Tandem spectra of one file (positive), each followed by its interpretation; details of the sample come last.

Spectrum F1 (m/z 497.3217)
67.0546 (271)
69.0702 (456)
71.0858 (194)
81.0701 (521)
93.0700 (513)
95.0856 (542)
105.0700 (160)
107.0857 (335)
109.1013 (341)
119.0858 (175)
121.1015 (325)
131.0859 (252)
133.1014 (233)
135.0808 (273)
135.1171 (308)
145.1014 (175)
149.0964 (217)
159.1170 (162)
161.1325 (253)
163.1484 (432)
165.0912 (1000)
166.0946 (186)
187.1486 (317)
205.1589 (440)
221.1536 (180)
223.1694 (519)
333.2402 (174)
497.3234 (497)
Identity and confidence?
Best ion formula, uncertain: C29H46NaO5+. Another ion of the same compound would help confirm this. tR 320 s.
Assigned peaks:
- 67.0546 C5H7+
- 69.0702 C5H9+
- 71.0858 C5H11+
- 81.0701 C6H9+
- 93.0700 C7H9+
- 95.0856 C7H11+
- 105.0700 C8H9+
- 107.0857 C8H11+
- 109.1013 C8H13+
- 119.0858 C9H11+
- 121.1015 C9H13+
- 131.0859 C10H11+
- 133.1014 C10H13+
- 135.0808 C9H11O+
- 135.1171 C10H15+
- 145.1014 C11H13+
- 149.0964 C10H13O+
- 159.1170 C12H15+
- 161.1325 C12H17+
- 163.1484 C12H19+
- 165.0912 C10H13O2+
- 187.1486 C14H19+
- 205.1589 C14H21O+
- 221.1536 C14H21O2+
- 223.1694 C14H23O2+
- 333.2402 C19H34NaO3+ loss of C10H12O2
- 497.3234 precursor

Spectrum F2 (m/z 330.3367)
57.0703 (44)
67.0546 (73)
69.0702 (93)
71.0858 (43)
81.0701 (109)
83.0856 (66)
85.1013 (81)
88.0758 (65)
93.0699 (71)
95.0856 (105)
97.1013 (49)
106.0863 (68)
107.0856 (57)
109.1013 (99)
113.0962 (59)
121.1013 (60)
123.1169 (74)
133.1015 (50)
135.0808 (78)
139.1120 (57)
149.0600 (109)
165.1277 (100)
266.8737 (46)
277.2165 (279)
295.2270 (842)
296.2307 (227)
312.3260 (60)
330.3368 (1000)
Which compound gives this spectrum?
Likely formula C20H40O2 ([M+NH4]+, ion C20H44NO2+). tR 312 s.

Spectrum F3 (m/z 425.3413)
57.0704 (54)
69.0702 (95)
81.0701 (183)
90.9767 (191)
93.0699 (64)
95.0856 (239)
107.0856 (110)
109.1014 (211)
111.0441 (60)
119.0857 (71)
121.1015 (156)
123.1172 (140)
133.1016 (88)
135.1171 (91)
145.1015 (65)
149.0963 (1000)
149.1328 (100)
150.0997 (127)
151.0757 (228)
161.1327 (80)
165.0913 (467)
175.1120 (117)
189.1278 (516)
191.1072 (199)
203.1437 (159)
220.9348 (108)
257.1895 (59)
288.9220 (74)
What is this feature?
[M+H]+ of C29H44O2; a weak lead is alpha-Tocotrienol, CC(C)=CCCC(C)=CCCC(C)=CCCC1(C)CCc2c(C)c(O)c(C)c(C)c2O1 or something close to it. tR 323 s.
Assigned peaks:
- 57.0704 C4H9+
- 69.0702 C5H9+
- 81.0701 C6H9+
- 93.0699 C7H9+
- 95.0856 C7H11+
- 107.0856 C8H11+
- 109.1014 C8H13+
- 111.0441 C6H7O2+
- 119.0857 C9H11+
- 121.1015 C9H13+
- 123.1172 C9H15+
- 133.1016 C10H13+
- 135.1171 C10H15+
- 145.1015 C11H13+
- 149.0963 C10H13O+
- 149.1328 C11H17+
- 151.0757 C9H11O2+
- 161.1327 C12H17+
- 165.0913 C10H13O2+
- 175.1120 C12H15O+
- 189.1278 C13H17O+
- 191.1072 C12H15O2+
- 203.1437 C14H19O+
- 257.1895 C18H25O+ loss of C11H20O
Chance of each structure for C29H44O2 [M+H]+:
- 0.42 alpha-Tocotrienol, CC(C)=CCCC(C)=CCCC(C)=CCCC1(C)CCc2c(C)c(O)c(C)c(C)c2O1
- 0.10 CC(=CCCC(C)=CCCC(C)=CCCC1(C)CCc2c(C)cc(C)c(C)c2O1)CO (in silico)
- 0.48 other

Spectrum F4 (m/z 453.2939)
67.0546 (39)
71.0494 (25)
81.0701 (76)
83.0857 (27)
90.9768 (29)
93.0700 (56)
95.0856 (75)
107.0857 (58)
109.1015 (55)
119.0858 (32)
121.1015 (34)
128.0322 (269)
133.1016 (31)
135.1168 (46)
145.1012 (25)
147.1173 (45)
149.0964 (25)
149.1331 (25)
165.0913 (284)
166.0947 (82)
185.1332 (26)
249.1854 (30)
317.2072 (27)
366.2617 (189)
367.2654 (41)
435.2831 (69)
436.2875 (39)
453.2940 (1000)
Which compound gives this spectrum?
Likely formula C22H42N2O6 ([M+Na]+, ion C22H42N2NaO6+). This scan alone may not settle the call. tR 323 s.
Assigned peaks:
- 67.0546 C5H7+
- 71.0494 C4H7O+
- 81.0701 C6H9+
- 83.0857 C6H11+
- 93.0700 C7H9+
- 95.0856 C7H11+
- 107.0857 C8H11+
- 109.1015 C8H13+
- 119.0858 C9H11+
- 121.1015 C9H13+
- 128.0322 C3H7NNaO3+
- 133.1016 C10H13+
- 135.1168 C10H15+
- 145.1012 C11H13+
- 147.1173 C11H15+
- 149.0964 C10H13O+
- 149.1331 C11H17+
- 165.0913 C10H13O2+
- 185.1332 C14H17+
- 249.1854 C16H25O2+
- 317.2072 C15H29N2O5+ loss of C7H13NaO
- 366.2617 C19H37NNaO4+ loss of C3H5NO2
- 435.2831 C22H40N2NaO5+ loss of H2O
- 453.2940 precursor
Chance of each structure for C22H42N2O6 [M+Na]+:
- 0.09 N-3-hydroxy-13-methyl-hexadecanoyl glycyl-serine, CC(C)CCCCCCCCCCCC(O)CC(=O)NCC(=O)NC(CO)C(=O)O
- 0.04 CCCCCCCCCCCCCCCC(=O)NC(CO)C(=O)NC(CO)C(=O)O (in silico)
- 0.87 other

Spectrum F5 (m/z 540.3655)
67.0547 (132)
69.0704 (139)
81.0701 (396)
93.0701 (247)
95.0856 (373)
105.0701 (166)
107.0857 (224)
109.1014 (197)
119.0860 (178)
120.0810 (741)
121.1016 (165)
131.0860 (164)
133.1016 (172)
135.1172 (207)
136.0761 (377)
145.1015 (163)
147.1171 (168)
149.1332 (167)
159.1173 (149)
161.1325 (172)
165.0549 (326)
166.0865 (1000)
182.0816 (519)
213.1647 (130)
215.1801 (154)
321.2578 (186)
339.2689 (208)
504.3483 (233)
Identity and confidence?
[M+H]+ of C33H49NO5; a weak lead is tyrosinolithocholic acid, CC(CCC(=O)NC(Cc1ccc(O)cc1)C(=O)O)C1CCC2C3CCC4CC(O)CCC4(C)C3CCC12C or something close to it. tR 311 s.
Assigned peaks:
- 67.0547 C5H7+
- 69.0704 C5H9+
- 81.0701 C6H9+
- 93.0701 C7H9+
- 95.0856 C7H11+
- 105.0701 C8H9+
- 107.0857 C8H11+
- 109.1014 C8H13+
- 119.0860 C9H11+
- 120.0810 C8H10N+
- 121.1016 C9H13+
- 131.0860 C10H11+
- 133.1016 C10H13+
- 135.1172 C10H15+
- 136.0761 C8H10NO+
- 145.1015 C11H13+
- 147.1171 C11H15+
- 149.1332 C11H17+
- 159.1173 C12H15+
- 161.1325 C12H17+
- 165.0549 C9H9O3+
- 166.0865 C9H12NO2+
- 182.0816 C9H12NO3+
- 213.1647 C16H21+
- 215.1801 C16H23+
- 321.2578 C24H33+
- 339.2689 C24H35O+
- 504.3483 C33H46NO3+ loss of 2 H2O
Chance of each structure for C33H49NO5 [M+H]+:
- 0.32 tyrosinolithocholic acid, CC(CCC(=O)NC(Cc1ccc(O)cc1)C(=O)O)C1CCC2C3CCC4CC(O)CCC4(C)C3CCC12C
- 0.04 CC(CCC(=O)NC(Cc1ccc(O)cc1)C(=O)O)C1CCC2C3C(O)CC4CCCCC4(C)C3CCC12C (in silico)
- 0.64 other

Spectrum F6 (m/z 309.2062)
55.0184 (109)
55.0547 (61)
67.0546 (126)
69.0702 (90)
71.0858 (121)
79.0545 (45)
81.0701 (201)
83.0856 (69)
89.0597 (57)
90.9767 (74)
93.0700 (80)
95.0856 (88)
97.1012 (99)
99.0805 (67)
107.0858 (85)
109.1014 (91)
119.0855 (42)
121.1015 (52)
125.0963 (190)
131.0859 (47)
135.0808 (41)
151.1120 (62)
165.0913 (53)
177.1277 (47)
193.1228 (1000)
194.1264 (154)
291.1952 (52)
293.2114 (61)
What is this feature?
Tentatively the lipid FA 18:4;O2 (C18H28O4, [M+H]+). tR 319 s.
Assigned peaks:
- 55.0184 C3H3O+
- 55.0547 C4H7+
- 67.0546 C5H7+
- 69.0702 C5H9+
- 71.0858 C5H11+
- 79.0545 C6H7+
- 81.0701 C6H9+
- 83.0856 C6H11+
- 93.0700 C7H9+
- 95.0856 C7H11+
- 97.1012 C7H13+
- 99.0805 C6H11O+
- 107.0858 C8H11+
- 109.1014 C8H13+
- 119.0855 C9H11+ loss of C9H18O4
- 121.1015 C9H13+ loss of C9H16O4
- 125.0963 C8H13O+ loss of C10H16O3
- 131.0859 C10H11+ loss of C8H18O4
- 135.0808 C9H11O+ loss of C9H18O3
- 151.1120 C10H15O+ loss of C8H14O3
- 165.0913 C10H13O2+ loss of C8H16O2
- 177.1277 C12H17O+ loss of C6H12O3
- 193.1228 C12H17O2+ loss of C6H12O2
- 291.1952 C18H27O3+ loss of H2O

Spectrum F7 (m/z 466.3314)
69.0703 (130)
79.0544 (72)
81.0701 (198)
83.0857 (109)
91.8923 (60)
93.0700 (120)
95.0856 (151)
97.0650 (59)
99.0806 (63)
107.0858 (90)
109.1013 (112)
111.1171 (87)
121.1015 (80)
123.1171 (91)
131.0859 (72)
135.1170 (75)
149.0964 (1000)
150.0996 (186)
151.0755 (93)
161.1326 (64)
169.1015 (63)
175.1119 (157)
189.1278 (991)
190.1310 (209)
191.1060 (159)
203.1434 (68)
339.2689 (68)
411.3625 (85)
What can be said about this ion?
Small ions: 169.1015 C13H13+, 161.1326 C12H17+, 149.0964 C10H13O+, 135.1170 C10H15+, 131.0859 C10H11+, 123.1171 C9H15+, 121.1015 C9H13+, 111.1171 C8H15+, 109.1013 C8H13+, 107.0858 C8H11+, 99.0806 C6H11O+, 97.0650 C6H9O+, 95.0856 C7H11+, 93.0700 C7H9+, 83.0857 C6H11+, 81.0701 C6H9+, 79.0544 C6H7+, 69.0703 C5H9+. Tentative formulas, best first: C30H44NO3+ 0.42. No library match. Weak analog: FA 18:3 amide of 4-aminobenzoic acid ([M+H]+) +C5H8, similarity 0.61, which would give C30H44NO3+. tR 316 s.

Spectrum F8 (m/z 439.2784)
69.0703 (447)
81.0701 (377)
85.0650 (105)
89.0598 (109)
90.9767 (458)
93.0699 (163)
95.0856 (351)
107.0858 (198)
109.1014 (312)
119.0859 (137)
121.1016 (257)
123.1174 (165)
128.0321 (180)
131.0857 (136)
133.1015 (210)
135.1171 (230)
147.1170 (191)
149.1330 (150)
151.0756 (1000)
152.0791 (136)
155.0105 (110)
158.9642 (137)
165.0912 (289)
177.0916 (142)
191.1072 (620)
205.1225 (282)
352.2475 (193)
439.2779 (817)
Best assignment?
Likely formula C21H40N2O6 ([M+Na]+, ion C21H40N2NaO6+). This scan alone may not settle the call. tR 311 s.
Assigned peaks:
- 69.0703 C5H9+
- 81.0701 C6H9+
- 85.0650 C5H9O+
- 93.0699 C7H9+
- 95.0856 C7H11+
- 107.0858 C8H11+
- 109.1014 C8H13+
- 119.0859 C9H11+
- 121.1016 C9H13+
- 123.1174 C9H15+
- 128.0321 C3H7NNaO3+
- 131.0857 C10H11+
- 133.1015 C10H13+
- 135.1171 C10H15+
- 147.1170 C11H15+
- 149.1330 C11H17+
- 151.0756 C9H11O2+
- 165.0912 C10H13O2+
- 177.0916 C11H13O2+
- 191.1072 C12H15O2+
- 205.1225 C13H17O2+
- 352.2475 C18H35NNaO4+ loss of C3H5NO2
- 439.2779 precursor

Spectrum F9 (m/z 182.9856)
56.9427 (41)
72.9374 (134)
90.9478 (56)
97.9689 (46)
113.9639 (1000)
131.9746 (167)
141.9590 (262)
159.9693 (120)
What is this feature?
Reads as inorganic or metal-containing ion. tR 324 s.

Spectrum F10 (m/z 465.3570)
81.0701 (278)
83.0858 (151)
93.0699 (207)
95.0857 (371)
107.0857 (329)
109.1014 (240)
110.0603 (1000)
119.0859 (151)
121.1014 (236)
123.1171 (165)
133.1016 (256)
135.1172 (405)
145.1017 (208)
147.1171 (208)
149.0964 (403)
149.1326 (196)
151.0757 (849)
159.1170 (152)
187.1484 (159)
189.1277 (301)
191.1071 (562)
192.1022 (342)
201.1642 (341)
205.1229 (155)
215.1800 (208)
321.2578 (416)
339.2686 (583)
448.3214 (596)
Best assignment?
Likely formula C28H48O5 ([M+H]+, ion C28H49O5+). This scan alone may not settle the call. tR 314 s.
Assigned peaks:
- 81.0701 C6H9+
- 83.0858 C6H11+
- 93.0699 C7H9+
- 95.0857 C7H11+
- 107.0857 C8H11+
- 109.1014 C8H13+
- 119.0859 C9H11+
- 121.1014 C9H13+
- 123.1171 C9H15+
- 133.1016 C10H13+
- 135.1172 C10H15+
- 145.1017 C11H13+
- 147.1171 C11H15+
- 149.0964 C10H13O+
- 149.1326 C11H17+
- 151.0757 C9H11O2+
- 159.1170 C12H15+
- 187.1484 C14H19+
- 189.1277 C13H17O+
- 191.1071 C12H15O2+
- 201.1642 C15H21+
- 205.1229 C13H17O2+
- 215.1800 C16H23+
Chance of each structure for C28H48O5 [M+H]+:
- 0.11 Cc1c(O)cc2c(c1C)OC(C)(CCCC(C)CCCC(C)(O)CCC(O)C(C)(C)O)CC2 (in silico)
- 0.89 other

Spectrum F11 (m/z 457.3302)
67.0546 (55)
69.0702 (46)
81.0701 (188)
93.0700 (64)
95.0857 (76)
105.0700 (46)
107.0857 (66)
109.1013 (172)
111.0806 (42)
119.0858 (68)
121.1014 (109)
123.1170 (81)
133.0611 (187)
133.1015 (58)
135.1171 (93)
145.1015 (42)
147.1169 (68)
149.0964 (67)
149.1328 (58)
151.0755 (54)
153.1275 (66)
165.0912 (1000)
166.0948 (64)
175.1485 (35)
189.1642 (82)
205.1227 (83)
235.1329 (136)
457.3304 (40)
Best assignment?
Best ion formula, uncertain: C29H45O4+. tR 319 s.
Assigned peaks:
- 67.0546 C5H7+
- 69.0702 C5H9+
- 81.0701 C6H9+
- 93.0700 C7H9+
- 95.0857 C7H11+
- 105.0700 C8H9+
- 107.0857 C8H11+
- 109.1013 C8H13+
- 111.0806 C7H11O+
- 119.0858 C9H11+
- 121.1014 C9H13+
- 123.1170 C9H15+
- 133.1015 C10H13+
- 135.1171 C10H15+
- 145.1015 C11H13+
- 147.1169 C11H15+
- 149.0964 C10H13O+
- 149.1328 C11H17+
- 151.0755 C9H11O2+
- 153.1275 C10H17O+
- 165.0912 C10H13O2+
- 189.1642 C14H21+
- 205.1227 C13H17O2+
- 235.1329 C14H19O3+
- 457.3304 precursor
Chance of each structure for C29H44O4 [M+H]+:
- 0.27 CC(=CCCC(C)=CCCC1(C)CCc2c(C)c(O)c(C)c(C)c2O1)CCC=C(CO)CO
- 0.07 CC(=CCCC1(C)CCc2c(C)c(O)c(C)c(C)c2O1)CCC=C(C)CCCC(C)C(=O)O (in silico)
- 0.66 other

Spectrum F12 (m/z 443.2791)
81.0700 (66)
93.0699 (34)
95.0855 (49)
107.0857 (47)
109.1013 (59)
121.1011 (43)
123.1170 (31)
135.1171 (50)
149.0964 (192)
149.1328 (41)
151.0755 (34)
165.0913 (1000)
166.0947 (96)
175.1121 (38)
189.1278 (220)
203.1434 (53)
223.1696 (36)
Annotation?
Tentative formulas, best first: C27H39O5+ 0.87. Under C27H39O5+: assigned ions: 203.1434 C14H19O+, 189.1278 C13H17O+, 165.0913 C10H13O2+, 149.1328 C11H17+, 149.0964 C10H13O+, 135.1171 C10H15+, 121.1011 C9H13+, 109.1013 C8H13+, 107.0857 C8H11+, 95.0855 C7H11+, 81.0700 C6H9+. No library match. tR 323 s.

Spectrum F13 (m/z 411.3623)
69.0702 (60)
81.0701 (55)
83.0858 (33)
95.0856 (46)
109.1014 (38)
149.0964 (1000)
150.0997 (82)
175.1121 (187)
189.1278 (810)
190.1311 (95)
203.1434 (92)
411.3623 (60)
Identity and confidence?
[M+H]+ of C29H46O; a weak lead is CC(C)=CCCC(C)CCCC(C)=CCCC1(C)CCc2cc(C)c(C)c(C)c2O1 or something close to it. Likely class: Prenol lipids. tR 316 s.
Assigned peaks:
- 69.0702 C5H9+
- 81.0701 C6H9+
- 95.0856 C7H11+
- 149.0964 C10H13O+
- 175.1121 C12H15O+
- 189.1278 C13H17O+
- 203.1434 C14H19O+
- 411.3623 precursor
Chance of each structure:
- 0.09 CC(C)=CCCC(C)CCCC(C)=CCCC1(C)CCc2cc(C)c(C)c(C)c2O1 as [M+H]+
- 0.06 CC(C)=CCCC(C)CCCC(C)CCCC1(C)CCc2c(C)c(O)c(C)c(C)c2O1 as [M+H-H2O]+
- 0.03 CC(C)=CCCC(C)CCCC(C)=CCCC1(C)CCc2c(C)cc(C)c(C)c2O1 as [M+H]+ (in silico)
- 0.82 other

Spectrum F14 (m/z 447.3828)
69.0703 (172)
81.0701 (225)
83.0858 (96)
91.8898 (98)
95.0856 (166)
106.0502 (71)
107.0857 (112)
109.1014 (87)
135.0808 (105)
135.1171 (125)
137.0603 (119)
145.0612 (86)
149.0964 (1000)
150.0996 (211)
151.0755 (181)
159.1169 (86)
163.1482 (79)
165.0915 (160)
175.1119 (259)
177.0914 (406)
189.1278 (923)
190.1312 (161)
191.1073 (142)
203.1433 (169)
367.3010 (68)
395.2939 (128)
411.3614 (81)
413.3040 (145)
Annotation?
Best ion formula, uncertain: C29H51O3+. tR 321 s.
Assigned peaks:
- 69.0703 C5H9+
- 81.0701 C6H9+
- 83.0858 C6H11+
- 95.0856 C7H11+
- 107.0857 C8H11+
- 109.1014 C8H13+
- 135.0808 C9H11O+
- 135.1171 C10H15+
- 137.0603 C8H9O2+
- 149.0964 C10H13O+
- 151.0755 C9H11O2+
- 159.1169 C12H15+
- 163.1482 C12H19+
- 165.0915 C10H13O2+
- 175.1119 C12H15O+
- 177.0914 C11H13O2+
- 189.1278 C13H17O+
- 191.1073 C12H15O2+
- 203.1433 C14H19O+
- 367.3010 C26H39O+ loss of C3H12O2
- 411.3614 C29H47O+ loss of 2 H2O
Chance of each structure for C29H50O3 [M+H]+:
- 0.25 Tocopherylquinone, CC1=C(C)C(=O)C(CCC(C)(O)CCCC(C)CCCC(C)CCCC(C)C)=C(C)C1=O
- 0.75 other

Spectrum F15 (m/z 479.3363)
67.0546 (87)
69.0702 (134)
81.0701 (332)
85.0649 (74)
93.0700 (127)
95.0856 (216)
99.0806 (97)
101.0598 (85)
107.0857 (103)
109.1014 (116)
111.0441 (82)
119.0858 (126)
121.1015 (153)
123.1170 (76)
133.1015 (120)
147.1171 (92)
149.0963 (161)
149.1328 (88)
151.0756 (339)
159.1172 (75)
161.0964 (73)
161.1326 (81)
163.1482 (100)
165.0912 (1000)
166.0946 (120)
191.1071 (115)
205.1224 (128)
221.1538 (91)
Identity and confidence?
Likely formula C28H46O6 ([M+H]+, ion C28H47O6+). tR 314 s.
Assigned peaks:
- 67.0546 C5H7+
- 69.0702 C5H9+
- 81.0701 C6H9+
- 85.0649 C5H9O+
- 93.0700 C7H9+
- 95.0856 C7H11+
- 99.0806 C6H11O+
- 101.0598 C5H9O2+
- 107.0857 C8H11+
- 109.1014 C8H13+
- 111.0441 C6H7O2+
- 119.0858 C9H11+
- 121.1015 C9H13+
- 123.1170 C9H15+
- 133.1015 C10H13+
- 147.1171 C11H15+
- 149.0963 C10H13O+
- 149.1328 C11H17+
- 151.0756 C9H11O2+
- 159.1172 C12H15+
- 161.0964 C11H13O+
- 161.1326 C12H17+
- 163.1482 C12H19+
- 165.0912 C10H13O2+
- 191.1071 C12H15O2+
- 205.1224 C13H17O2+
- 221.1538 C14H21O2+

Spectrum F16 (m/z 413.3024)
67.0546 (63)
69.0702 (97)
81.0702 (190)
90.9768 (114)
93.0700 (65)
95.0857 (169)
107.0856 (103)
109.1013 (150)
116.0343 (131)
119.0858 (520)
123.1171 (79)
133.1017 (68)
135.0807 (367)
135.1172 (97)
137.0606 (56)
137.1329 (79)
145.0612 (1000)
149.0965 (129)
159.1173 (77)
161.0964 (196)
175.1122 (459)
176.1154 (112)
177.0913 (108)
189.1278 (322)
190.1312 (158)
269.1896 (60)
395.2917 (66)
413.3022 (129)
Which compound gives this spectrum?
Tentative formulas, best first: C22H41N2O5+ 0.76. The first would be C22H40N2O5 as [M+H]+. Under C22H41N2O5+: main product ions: 395.2917 C22H39N2O4+, 269.1896 C19H25O+, 189.1278 C13H17O+, 177.0913 C11H13O2+, 175.1122 C12H15O+, 161.0964 C11H13O+, 159.1173 C12H15+, 149.0965 C10H13O+, 145.0612 C5H9N2O3+, 137.1329 C10H17+, 137.0606 C8H9O2+, 135.1172 C10H15+, 135.0807 C9H11O+, 133.1017 C10H13+, 123.1171 C9H15+, 119.0858 C9H11+, 116.0343 C4H6NO3+, 109.1013 C8H13+, 107.0856 C8H11+, 95.0857 C7H11+, 93.0700 C7H9+, 81.0702 C6H9+, 69.0702 C5H9+, 67.0546 C5H7+. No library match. tR 322 s.

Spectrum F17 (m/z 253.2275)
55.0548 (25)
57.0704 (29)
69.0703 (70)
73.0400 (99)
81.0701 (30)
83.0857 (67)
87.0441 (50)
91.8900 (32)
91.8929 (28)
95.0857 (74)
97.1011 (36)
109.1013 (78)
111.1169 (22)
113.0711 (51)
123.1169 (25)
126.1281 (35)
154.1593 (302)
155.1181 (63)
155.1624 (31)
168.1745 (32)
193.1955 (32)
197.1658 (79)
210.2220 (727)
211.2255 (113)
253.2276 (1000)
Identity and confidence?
Best ion formula, uncertain: C15H29N2O+. tR 311 s.
Assigned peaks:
- 69.0703 C5H9+ loss of C10H20N2O
- 73.0400 C2H5N2O+ loss of C13H24
- 81.0701 C6H9+ loss of C9H20N2O
- 83.0857 C6H11+ loss of C9H18N2O
- 95.0857 C7H11+ loss of C8H18N2O
- 97.1011 C7H13+ loss of C8H16N2O
- 109.1013 C8H13+ loss of C7H16N2O
- 113.0711 C5H9N2O+ loss of C10H20
- 126.1281 C8H16N+ loss of C7H13NO
- 154.1593 C10H20N+ loss of C5H9NO
- 155.1181 C8H15N2O+ loss of C7H14
- 168.1745 C11H22N+ loss of C4H7NO
- 193.1955 C14H25+ loss of CH4N2O
- 197.1658 C11H21N2O+ loss of C4H8
- 210.2220 C14H28N+ loss of HNCO
- 253.2276 precursor

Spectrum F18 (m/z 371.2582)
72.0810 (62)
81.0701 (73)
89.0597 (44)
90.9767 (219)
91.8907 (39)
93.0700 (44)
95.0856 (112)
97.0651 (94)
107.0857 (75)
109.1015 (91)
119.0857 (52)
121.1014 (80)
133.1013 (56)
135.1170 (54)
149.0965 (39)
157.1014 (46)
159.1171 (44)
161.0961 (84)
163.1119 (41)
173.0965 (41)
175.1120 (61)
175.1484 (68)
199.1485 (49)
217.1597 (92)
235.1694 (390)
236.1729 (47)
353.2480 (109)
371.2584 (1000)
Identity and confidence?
[M+H]+ of C24H34O3; best candidate, uncertain: 3-oxochola-4,6-dien-24-oate, CC(CCC(=O)O)C1CCC2C3C=CC4=CC(=O)CCC4(C)C3CCC12C. Likely class: Steroids and steroid derivatives. tR 323 s.
Assigned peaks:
- 81.0701 C6H9+
- 93.0700 C7H9+
- 95.0856 C7H11+
- 97.0651 C6H9O+
- 107.0857 C8H11+
- 109.1015 C8H13+
- 119.0857 C9H11+
- 121.1014 C9H13+
- 133.1013 C10H13+
- 135.1170 C10H15+
- 149.0965 C10H13O+
- 157.1014 C12H13+
- 159.1171 C12H15+
- 161.0961 C11H13O+
- 163.1119 C11H15O+
- 173.0965 C12H13O+ loss of C12H22O2
- 175.1120 C12H15O+ loss of C12H20O2
- 175.1484 C13H19+ loss of C11H16O3
- 199.1485 C15H19+ loss of C9H16O3
- 217.1597 C15H21O+ loss of C9H14O2
- 235.1694 C15H23O2+ loss of C9H12O
- 353.2480 C24H33O2+ loss of H2O
- 371.2584 precursor
Chance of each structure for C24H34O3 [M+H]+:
- 0.58 3-oxochola-4,6-dien-24-oate, CC(CCC(=O)O)C1CCC2C3C=CC4=CC(=O)CCC4(C)C3CCC12C
- 0.09 CC(CC(=O)O)C1CCC2C3C=CC4=CC(=O)CC(C)C4(C)C3CCC12C
- 0.07 CC(CCC(=O)O)C1CCC2C3C=CC4=CCCC(=O)C4(C)C3CCC12C
- 0.05 CC(=O)OCC(C)C1CCC2C3C=CC4=CC(=O)CCC4(C)C3CCC12C
- 0.21 other

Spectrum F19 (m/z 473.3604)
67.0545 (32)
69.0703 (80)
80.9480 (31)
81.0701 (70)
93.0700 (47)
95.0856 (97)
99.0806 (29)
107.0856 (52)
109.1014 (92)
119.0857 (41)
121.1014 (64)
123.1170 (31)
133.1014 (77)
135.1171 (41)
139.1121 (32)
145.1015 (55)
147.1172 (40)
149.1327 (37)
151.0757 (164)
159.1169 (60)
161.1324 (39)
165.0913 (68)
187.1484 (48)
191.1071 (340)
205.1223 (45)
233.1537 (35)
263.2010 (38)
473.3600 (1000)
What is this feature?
Small ions: 161.1324 C12H17+, 159.1169 C12H15+, 149.1327 C11H17+, 147.1172 C11H15+, 145.1015 C11H13+, 139.1121 C9H15O+, 135.1171 C10H15+, 133.1014 C10H13+, 123.1170 C9H15+, 121.1014 C9H13+, 119.0857 C9H11+, 109.1014 C8H13+, 107.0856 C8H11+, 99.0806 C6H11O+, 95.0856 C7H11+, 93.0700 C7H9+, 81.0701 C6H9+, 69.0703 C5H9+, 67.0545 C5H7+. Tentative formulas, best first: C28H50NaO4+ 0.15. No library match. tR 313 s.

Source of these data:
Species: Homo sapiens
Instrument: Q Exactive
Preparation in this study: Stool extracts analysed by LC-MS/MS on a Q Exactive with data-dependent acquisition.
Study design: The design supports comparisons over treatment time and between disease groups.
This injection: time: week 2; clinical group: ulcerative colitis; material: feces
Project: Untargeted Metabolomics Samples UCSD
Repository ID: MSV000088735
